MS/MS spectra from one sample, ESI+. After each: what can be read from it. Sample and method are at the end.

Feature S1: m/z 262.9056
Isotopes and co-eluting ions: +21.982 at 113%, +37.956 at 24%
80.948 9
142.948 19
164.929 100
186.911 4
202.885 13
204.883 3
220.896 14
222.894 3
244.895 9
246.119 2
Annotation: Reads as inorganic or metal-containing ion. Eluted at 1.2 min. CE 30.

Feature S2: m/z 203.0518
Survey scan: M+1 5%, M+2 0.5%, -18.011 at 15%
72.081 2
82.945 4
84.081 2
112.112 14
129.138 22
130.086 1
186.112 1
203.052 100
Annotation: Formula: undetermined. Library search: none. Eluted at 1.2 min. CE 30.

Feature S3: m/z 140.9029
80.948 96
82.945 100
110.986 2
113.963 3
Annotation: Best ion formula, uncertain: CHCl3Na+. Eluted at 1.3 min. CE 30.
Ranked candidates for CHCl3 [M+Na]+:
Chloroform, ClC(Cl)Cl: 0.39
none of these: 0.61
Peak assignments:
82.945 = CHCl2+ (loss of ClNa)

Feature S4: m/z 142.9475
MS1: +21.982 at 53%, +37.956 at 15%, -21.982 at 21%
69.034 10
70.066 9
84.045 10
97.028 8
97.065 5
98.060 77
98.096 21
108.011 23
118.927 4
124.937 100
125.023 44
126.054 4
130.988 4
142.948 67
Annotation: Losses from the precursor: H2O to 124.937. Formula: undetermined. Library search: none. Eluted at 1.3 min. CE 30.

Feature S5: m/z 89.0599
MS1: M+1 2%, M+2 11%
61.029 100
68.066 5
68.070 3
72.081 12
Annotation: Ion C4H9O2+, likely [M+H]+ of C4H8O2; structure open. Eluted at 1.3 min. CE 30.
Ranked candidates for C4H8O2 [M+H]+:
Ethyl acetate, CCOC(C)=O: 0.41
2-methoxy-3-methyloxirane, COC1OC1C: 0.05
2-methyloxetan-2-ol, CC1(O)CCO1: 0.04
none of these: 0.50
Peak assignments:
61.029 = C2H5O2+ (loss of C2H4)

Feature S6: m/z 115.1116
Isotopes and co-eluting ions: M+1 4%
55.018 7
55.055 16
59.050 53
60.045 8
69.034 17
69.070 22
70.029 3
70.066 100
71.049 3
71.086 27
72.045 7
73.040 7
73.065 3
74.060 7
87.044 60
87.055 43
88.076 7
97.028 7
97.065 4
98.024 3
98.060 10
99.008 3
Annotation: Losses from the precursor: C2H6O to 69.070, C4H8 to 59.050. By mass alone: 71.086 C5H11+, 70.066 C4H8N+. Formula: undetermined. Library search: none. Eluted at 1.4 min. CE 30.

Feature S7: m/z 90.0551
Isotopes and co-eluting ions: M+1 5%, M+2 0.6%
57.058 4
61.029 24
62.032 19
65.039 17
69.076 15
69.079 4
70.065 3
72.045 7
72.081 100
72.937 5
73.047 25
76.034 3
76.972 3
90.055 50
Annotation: Best ion formula, uncertain: C3H8NO2+. Some main peaks are unassigned, so the spectrum may be mixed. Eluted at 1.4 min. CE 30.

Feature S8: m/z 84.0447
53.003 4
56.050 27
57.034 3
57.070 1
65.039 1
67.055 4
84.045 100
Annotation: Ion C4H6NO+, likely [M+H]+ of C4H5NO; structure open. The spectrum may be mixed. Eluted at 1.4 min. CE 30.
Peak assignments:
84.045 = precursor
57.034 = C3H5O+ (loss of HCN)
56.050 = C3H6N+ (loss of CO)
53.003 = C3HO+ (loss of CH5N)

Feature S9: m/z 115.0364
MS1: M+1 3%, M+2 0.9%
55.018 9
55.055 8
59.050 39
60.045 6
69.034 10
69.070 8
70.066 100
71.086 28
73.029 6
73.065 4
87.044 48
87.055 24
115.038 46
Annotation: By mass alone: 73.029 C3H5O2+. Formula: undetermined. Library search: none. Eluted at 1.4 min. CE 30.

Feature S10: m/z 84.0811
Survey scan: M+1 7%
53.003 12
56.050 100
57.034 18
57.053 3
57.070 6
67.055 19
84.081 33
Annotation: Ion C5H10N+, likely [M+H]+ of C5H9N; structure open. Eluted at 1.4 min. CE 30.
Ranked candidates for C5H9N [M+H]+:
Pentanenitrile, CCCCC#N: 0.31
2-methyl-3-methylideneazetidine, C=C1CNC1C: 0.04
none of these: 0.65
Peak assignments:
84.081 = precursor
67.055 = C5H7+ (loss of NH3)
57.070 = C4H9+ (loss of HCN)
56.050 = C3H6N+ (loss of C2H4)

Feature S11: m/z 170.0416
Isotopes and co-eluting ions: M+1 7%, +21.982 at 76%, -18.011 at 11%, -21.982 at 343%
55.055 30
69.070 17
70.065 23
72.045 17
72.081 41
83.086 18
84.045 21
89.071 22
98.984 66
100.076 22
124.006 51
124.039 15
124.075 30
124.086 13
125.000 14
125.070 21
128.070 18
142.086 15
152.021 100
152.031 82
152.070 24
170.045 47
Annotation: Composition C5H9NNaO4+; not identified further. A better scan would help confirm this. Eluted at 1.4 min. CE 30.

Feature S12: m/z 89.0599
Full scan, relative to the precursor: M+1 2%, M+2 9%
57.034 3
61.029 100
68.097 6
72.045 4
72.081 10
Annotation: Ion C4H9O2+, likely [M+H]+ of C4H8O2; structure open. Eluted at 1.4 min. CE 30.
Ranked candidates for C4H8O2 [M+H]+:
Ethyl acetate, CCOC(C)=O: 0.41
2-methoxy-3-methyloxirane, COC1OC1C: 0.05
2-methyloxetan-2-ol, CC1(O)CCO1: 0.04
none of these: 0.50
Peak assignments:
61.029 = C2H5O2+ (loss of C2H4)

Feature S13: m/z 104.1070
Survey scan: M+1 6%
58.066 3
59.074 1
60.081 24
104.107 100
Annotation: [M]+ of C5H14NO; best candidate, uncertain: Choline, C[N+](C)(C)CCO. Likely class: Organonitrogen compounds. Eluted at 1.5 min. CE 30.
Ranked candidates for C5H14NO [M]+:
Choline, C[N+](C)(C)CCO: 0.69
none of these: 0.31
Peak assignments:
104.107 = precursor
60.081 = C3H10N+ (loss of C2H4O)
58.066 = C3H8N+ (loss of C2H6O)

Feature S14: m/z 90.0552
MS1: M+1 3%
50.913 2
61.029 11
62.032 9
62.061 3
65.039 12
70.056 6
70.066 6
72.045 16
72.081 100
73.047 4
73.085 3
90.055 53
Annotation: Ion C3H8NO2+, likely [M+H]+ of C3H7NO2; structure open. Eluted at 1.5 min. CE 30.

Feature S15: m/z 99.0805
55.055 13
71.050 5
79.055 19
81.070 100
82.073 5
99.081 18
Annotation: Losses from the precursor: H2O to 81.070. By mass alone: 81.070 C6H9+. Formula: undetermined. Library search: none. The spectrum may be mixed. Eluted at 1.5 min. CE 30.

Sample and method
Species: Homo sapiens
Run details: method: positive mode, HSS T3 reversed phase; strain: RKO; genotype: SIRT3 knockdown (shSIRT3); treatment: nicotinamide 10 mM for 6 h, then pyruvate deprivation; time: 72 h pyruvate deprivation; material: colorectal cancer cells
Dataset: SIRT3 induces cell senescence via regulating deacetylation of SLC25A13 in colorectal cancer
